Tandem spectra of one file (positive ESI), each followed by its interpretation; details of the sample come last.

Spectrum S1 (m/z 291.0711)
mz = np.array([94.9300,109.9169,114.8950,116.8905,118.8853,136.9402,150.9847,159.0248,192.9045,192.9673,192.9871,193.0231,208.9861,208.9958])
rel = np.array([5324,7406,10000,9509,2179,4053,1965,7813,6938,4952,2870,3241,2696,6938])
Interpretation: Best ion formula, uncertain: C10H12N4NaO5+. Another ion of the same compound would help confirm this. RT 0.4 min.

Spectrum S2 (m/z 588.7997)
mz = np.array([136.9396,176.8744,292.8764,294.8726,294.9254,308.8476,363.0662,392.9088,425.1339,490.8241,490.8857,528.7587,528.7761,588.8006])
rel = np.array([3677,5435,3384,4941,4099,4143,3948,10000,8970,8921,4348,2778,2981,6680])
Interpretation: Likely inorganic or metal-containing ion. RT 0.5 min.

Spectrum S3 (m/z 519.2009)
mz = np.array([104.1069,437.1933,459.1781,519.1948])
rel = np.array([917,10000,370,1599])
label = ["","C24H30NaO6+ (loss of C4H2O2)","","precursor"]
Interpretation: Best ion formula, uncertain: C28H32NaO8+. RT 0.6 min.

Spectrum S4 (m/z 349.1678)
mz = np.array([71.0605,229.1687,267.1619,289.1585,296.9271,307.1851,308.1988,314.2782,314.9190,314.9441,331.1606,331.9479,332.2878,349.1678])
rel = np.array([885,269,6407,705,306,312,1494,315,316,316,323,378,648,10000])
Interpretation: Small ions: 71.0605 C3H7N2+. Ranked ion formulas (unconfirmed): C18H26N2O3P+ (score 0.38, explains 44%). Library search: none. RT 1.5 min.

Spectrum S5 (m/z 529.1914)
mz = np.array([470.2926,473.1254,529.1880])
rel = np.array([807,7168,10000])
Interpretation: Ranked ion formulas (unconfirmed): C22H34NaO13+ (score 0.09, explains 46%). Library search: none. RT 1.8 min.

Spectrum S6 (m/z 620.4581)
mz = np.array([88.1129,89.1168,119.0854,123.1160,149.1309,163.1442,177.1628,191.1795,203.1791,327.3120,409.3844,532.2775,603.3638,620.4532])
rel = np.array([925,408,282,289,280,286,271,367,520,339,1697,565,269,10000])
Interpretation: Small ions: 163.1442 C7H19N2O2+, 119.0854 C9H11+, 88.1129 C5H14N+. Formula: undetermined. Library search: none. RT 2.7 min.

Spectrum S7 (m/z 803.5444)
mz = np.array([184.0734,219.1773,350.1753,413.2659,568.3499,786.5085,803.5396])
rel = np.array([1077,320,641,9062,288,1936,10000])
label = ["C9H12O4+•","","","C24H38NaO4+","","","precursor"]
Interpretation: Best ion formula, uncertain: C48H76NaO8+. RT 5.3 min.

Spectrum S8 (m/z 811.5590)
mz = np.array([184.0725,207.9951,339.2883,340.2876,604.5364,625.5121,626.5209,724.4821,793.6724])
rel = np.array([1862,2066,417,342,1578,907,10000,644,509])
label = ["C9H12O4+•","","C21H39O3+","","","","","",""]
Interpretation: Best ion formula, uncertain: C44H80N2O9P+. Another ion of the same compound would help confirm this. RT 5.8 min.

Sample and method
Organism or sample type: Mus musculus
Strain: C57BL/6
Time: 24 weeks of age
Material: sciatic nerve
Treatment: high-fat diet
Dataset: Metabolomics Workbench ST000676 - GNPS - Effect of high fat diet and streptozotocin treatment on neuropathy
